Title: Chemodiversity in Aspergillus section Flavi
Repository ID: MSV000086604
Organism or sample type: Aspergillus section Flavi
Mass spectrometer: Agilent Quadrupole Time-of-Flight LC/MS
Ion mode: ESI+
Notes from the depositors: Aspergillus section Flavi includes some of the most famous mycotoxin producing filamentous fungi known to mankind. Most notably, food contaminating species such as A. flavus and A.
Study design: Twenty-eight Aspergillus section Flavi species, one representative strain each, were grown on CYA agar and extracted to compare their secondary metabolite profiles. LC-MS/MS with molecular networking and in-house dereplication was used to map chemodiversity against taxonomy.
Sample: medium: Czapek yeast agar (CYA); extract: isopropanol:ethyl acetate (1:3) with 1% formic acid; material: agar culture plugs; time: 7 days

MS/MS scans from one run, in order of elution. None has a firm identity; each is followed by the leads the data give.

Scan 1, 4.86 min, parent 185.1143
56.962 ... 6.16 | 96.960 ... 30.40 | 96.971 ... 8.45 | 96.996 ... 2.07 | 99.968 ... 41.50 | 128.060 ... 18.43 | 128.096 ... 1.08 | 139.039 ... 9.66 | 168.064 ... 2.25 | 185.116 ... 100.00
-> Reads as inorganic or metal-containing ion. A better scan would help confirm this.

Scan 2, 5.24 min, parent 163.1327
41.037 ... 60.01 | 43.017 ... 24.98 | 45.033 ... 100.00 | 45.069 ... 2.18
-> C8H19O3+; most likely C8H18O3 as [M+H]+. No structure assigned.
Fragment ions: 43.017 C2H3O+; 45.033 C2H5O+
Structure candidates for C8H18O3 [M+H]+, most likely first: Diethylene glycol diethyl ether, CCOCCOCCOCC (0.16); 3-(hydroxymethyl)-2-methylhexane-2,5-diol, CC(O)CC(CO)C(C)(C)O (0.11); octane-1,5,7-triol, CC(O)CC(O)CCCCO (0.10); octane-2,4,7-triol, CC(O)CCC(O)CC(C)O (0.07); other (0.56)

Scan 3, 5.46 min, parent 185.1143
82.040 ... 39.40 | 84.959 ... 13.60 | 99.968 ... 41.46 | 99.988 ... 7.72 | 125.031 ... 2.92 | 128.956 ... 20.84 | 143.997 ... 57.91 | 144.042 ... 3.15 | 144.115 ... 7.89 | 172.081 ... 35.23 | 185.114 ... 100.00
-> Reads as inorganic or metal-containing ion. A better scan would help confirm this.

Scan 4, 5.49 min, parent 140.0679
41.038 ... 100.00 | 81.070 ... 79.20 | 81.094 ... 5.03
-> Tentative composition C5H11NNaO2+. A better scan would help confirm this.
Fragment ions: 41.038 C3H5+ (C2H6NNaO2 lost)
Structure candidates for C5H11NO2 [M+Na]+, most likely first: Amyl nitrite, CCCCCON=O (0.13); propan-2-yl N-methylcarbamate, CNC(=O)OC(C)C (0.03); other (0.84)

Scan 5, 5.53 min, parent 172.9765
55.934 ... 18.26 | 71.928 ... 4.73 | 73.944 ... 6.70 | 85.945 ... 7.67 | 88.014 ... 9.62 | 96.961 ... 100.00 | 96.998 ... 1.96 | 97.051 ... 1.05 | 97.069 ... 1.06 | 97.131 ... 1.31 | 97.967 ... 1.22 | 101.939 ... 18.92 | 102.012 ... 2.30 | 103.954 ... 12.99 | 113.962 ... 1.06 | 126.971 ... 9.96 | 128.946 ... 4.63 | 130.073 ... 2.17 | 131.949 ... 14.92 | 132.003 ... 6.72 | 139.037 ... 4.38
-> Reads as inorganic or metal-containing ion.

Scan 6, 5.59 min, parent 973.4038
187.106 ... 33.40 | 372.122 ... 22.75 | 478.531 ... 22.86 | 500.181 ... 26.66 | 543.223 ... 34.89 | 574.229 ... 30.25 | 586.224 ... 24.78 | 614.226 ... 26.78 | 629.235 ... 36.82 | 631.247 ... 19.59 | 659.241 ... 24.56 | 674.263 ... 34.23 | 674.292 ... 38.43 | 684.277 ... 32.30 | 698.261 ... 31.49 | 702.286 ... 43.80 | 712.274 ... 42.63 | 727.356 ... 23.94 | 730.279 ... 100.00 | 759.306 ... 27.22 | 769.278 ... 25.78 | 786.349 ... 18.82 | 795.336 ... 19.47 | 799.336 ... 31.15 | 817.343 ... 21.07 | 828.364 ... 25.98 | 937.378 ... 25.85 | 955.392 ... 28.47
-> C46H57N10O14+; most likely C46H56N10O14 as [M+H]+. No structure assigned. Likely class: Carboxylic acids and derivatives. A better scan would help confirm this.
Fragment ions: 937.378 C46H53N10O12+ (2 H2O lost); 955.392 C46H55N10O13+ (H2O lost)
Structure candidates for C46H56N10O14 [M+H]+, most likely first: CCC1(C)Oc2cccc3c2NC2Oc4c5cc6cc4C32CC(NC(=O)C(C)NC(=O)CNC(=O)C(NC(=O)C(NC(=O)C2CCC(=O)N2)CC(C)C5)C6O)C(=O)NCC(=O)NCC(=O)NC1C(=O)O (in silico) (0.06); CC1Cc2cc3cc4c2OC2Nc5c6cccc5C42CC(NC(=O)C(C)NC(=O)CNC(=O)C(NC(=O)C(NC(=O)C2CCC(=O)N2)C1)C3O)C(=O)NCC(=O)NCC(=O)NC(C(=O)O)C(C(C)C)O6 (0.06); other (0.88)

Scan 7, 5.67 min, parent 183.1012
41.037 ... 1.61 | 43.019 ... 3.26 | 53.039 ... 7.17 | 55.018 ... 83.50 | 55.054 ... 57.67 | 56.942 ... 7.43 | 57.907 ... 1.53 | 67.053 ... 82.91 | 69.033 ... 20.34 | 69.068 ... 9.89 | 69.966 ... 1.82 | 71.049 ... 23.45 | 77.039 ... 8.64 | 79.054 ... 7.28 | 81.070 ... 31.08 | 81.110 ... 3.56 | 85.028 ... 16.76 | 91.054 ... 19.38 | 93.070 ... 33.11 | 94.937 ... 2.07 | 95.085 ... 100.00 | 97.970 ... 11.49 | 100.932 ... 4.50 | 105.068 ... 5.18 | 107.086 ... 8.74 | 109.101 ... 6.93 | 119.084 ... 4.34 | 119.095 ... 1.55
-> C10H15O3+; most likely C10H14O3 as [M+H]+. No structure assigned.
Fragment ions: 53.039 C4H5+; 55.018 C3H3O+; 55.054 C4H7+; 67.053 C5H7+; 69.033 C4H5O+; 71.049 C4H7O+; 77.039 C6H5+; 79.054 C6H7+; 81.070 C6H9+; 85.028 C4H5O2+ (C6H10O lost); 91.054 C7H7+ (C3H8O3 lost); 93.070 C7H9+ (C3H6O3 lost); 95.085 C7H11+ (C3H4O3 lost); 107.086 C8H11+ (C2H4O3 lost); 109.101 C8H13+ (C2H2O3 lost)

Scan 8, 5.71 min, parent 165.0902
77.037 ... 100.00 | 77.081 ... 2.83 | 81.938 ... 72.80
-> Tentative composition C10H13O2+. Much of the strong signal is not assigned to this ion.

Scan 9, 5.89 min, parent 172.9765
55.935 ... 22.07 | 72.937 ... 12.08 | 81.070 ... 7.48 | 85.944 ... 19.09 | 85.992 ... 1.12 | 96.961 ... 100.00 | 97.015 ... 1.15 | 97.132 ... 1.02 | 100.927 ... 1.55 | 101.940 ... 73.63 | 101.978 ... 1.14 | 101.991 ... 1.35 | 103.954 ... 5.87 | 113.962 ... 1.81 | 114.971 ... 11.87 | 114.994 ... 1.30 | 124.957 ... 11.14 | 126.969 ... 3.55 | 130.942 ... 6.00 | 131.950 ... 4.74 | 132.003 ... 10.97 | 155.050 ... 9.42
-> Reads as inorganic or metal-containing ion.

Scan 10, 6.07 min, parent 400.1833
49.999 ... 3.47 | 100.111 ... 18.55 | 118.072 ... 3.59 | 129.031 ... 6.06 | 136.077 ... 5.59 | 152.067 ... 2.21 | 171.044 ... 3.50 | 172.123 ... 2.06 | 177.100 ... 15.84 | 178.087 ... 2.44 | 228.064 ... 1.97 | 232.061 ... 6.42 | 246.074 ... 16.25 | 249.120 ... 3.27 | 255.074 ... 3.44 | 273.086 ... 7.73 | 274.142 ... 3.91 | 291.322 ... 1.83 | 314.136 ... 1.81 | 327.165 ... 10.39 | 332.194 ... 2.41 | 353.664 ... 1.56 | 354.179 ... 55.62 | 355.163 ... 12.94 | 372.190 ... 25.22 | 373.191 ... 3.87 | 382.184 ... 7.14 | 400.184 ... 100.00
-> C19H27N3NaO5+; most likely C19H27N3O5 as [M+Na]+. No structure assigned. Likely class: Carboxylic acids and derivatives.
Fragment ions: 100.111 C6H14N+; 129.031 C7H6NaO+; 171.044 C11H7O2+; 177.100 C8H14N2NaO+; 178.087 C10H12NO2+; 232.061 C12H10NO4+; 249.120 C11H18N2NaO3+; 255.074 C12H12N2NaO3+; 273.086 C14H13N2O4+; 327.165 C17H24N2NaO3+ (C2H3NO2 lost); 354.179 C18H25N3NaO3+ (CH2O2 lost); 355.163 C18H24N2NaO4+ (CH3NO lost); 372.190 C18H27N3NaO4+ (CO lost); 400.184 C19H27N3NaO5+ (precursor)

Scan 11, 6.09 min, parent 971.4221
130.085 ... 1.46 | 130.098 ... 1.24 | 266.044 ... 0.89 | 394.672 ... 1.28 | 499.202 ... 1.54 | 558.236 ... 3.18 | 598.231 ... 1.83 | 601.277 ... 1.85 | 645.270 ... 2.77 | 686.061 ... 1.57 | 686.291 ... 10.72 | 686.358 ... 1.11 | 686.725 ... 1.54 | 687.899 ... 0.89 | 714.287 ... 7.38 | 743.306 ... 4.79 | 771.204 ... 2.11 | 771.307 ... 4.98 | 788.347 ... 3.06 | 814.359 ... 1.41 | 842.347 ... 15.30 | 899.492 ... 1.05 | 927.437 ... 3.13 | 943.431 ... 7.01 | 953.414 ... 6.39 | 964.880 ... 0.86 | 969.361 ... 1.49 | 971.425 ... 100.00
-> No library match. No formula scored well. Mass differences fit H2O to 953.414, CO to 943.431.

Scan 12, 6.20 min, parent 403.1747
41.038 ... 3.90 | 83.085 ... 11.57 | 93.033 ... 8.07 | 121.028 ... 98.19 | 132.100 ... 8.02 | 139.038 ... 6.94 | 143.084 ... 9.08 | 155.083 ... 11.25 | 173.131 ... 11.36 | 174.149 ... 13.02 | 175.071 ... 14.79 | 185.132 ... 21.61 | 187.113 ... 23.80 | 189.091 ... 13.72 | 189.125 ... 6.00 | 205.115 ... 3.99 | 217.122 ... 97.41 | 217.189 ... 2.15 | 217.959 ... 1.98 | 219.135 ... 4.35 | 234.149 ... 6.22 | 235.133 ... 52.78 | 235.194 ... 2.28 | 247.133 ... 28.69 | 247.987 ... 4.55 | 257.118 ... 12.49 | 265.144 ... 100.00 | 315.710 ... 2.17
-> C22H27O7+; most likely C22H26O7 as [M+H]+. No structure assigned.
Fragment ions: 83.085 C6H11+; 93.033 C6H5O+; 121.028 C7H5O2+; 139.038 C7H7O3+; 143.084 C11H11+; 173.131 C13H17+; 185.132 C14H17+; 189.091 C12H13O2+; 217.122 C14H17O2+; 235.133 C14H19O3+; 247.133 C15H19O3+; 257.118 C16H17O3+; 265.144 C15H21O4+
Structure candidates for C22H26O7 [M+H]+, most likely first: dideacetyl astellolide B, CC1(CO)CCCC2(CO)C3=C(CC(OC(=O)c4ccc(O)cc4)C12)C(=O)OC3 (0.46); other (0.54)

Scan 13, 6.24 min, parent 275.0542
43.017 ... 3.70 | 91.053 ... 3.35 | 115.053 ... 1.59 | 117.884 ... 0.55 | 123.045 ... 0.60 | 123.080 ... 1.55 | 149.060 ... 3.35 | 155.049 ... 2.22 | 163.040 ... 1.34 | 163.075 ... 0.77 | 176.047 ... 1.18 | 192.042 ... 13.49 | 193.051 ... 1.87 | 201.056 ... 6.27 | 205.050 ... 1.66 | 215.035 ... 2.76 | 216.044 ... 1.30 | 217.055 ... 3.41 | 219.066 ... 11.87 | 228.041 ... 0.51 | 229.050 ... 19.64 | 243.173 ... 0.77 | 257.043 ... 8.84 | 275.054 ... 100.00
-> C14H11O6+; most likely C14H10O6 as [M+H]+. No structure assigned.
Fragment ions: 43.017 C2H3O+; 91.053 C7H7+; 115.053 C9H7+; 155.049 C11H7O+; 192.042 C10H8O4+•; 205.050 C11H9O4+ (C3H2O2 lost); 229.050 C13H9O4+ (CH2O2 lost); 257.043 C14H9O5+ (H2O lost); 275.054 C14H11O6+ (precursor)

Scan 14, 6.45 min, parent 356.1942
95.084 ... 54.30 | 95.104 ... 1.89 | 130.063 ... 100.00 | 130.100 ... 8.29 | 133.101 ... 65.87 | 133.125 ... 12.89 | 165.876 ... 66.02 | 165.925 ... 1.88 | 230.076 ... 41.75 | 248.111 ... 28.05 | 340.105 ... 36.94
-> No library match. No formula scored well. By mass alone: 133.101 C10H13+, 95.084 C7H11+.

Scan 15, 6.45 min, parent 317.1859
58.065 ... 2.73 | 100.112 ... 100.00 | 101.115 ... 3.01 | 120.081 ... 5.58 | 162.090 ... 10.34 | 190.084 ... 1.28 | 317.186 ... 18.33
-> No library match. Tentative formulas, best first: C18H25N2O3+, score 0.76. If right, neutral C18H24N2O3, [M+H]+. Assuming C18H25N2O3+: peaks explained: 162.090 C10H12NO+, 120.081 C8H10N+, 100.112 C6H14N+.

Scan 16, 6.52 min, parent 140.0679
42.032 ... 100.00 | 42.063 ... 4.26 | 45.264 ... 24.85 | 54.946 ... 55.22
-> Tentative composition C5H11NNaO2+. A better scan would help confirm this.

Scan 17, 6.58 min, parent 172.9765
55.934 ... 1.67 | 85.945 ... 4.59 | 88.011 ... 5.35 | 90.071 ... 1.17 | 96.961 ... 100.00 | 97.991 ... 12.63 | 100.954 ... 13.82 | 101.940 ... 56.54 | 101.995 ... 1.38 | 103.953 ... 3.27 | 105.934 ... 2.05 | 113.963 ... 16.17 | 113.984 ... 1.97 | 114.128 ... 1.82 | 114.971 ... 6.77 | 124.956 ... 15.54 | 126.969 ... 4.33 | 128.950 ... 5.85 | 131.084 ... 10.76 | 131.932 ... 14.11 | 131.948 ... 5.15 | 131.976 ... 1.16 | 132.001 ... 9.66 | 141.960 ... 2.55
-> Reads as inorganic or metal-containing ion.

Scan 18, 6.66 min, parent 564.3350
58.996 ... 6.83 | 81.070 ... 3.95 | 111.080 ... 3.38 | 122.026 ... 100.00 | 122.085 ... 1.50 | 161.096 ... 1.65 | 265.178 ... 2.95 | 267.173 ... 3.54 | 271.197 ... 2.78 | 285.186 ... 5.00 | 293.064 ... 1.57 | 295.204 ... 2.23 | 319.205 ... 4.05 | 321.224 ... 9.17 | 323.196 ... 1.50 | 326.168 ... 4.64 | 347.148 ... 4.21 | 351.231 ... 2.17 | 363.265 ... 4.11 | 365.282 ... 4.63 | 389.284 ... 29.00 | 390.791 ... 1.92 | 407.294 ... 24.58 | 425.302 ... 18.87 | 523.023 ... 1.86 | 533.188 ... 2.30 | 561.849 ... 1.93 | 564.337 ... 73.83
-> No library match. Tentative formulas, best first: C31H50NO6S+, score 0.19.

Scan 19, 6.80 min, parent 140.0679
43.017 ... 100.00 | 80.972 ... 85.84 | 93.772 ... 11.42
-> C5H11NNaO2+; most likely C5H11NO2 as [M+Na]+. No structure assigned. A better scan would help confirm this.
Fragment ions: 43.017 C2H3O+ (C3H8NNaO lost)
Structure candidates for C5H11NO2 [M+Na]+, most likely first: VALINE, CC(C)C(N)C(=O)O (0.28); Amyl nitrite, CC(C)CCON=O (0.03); other (0.69)
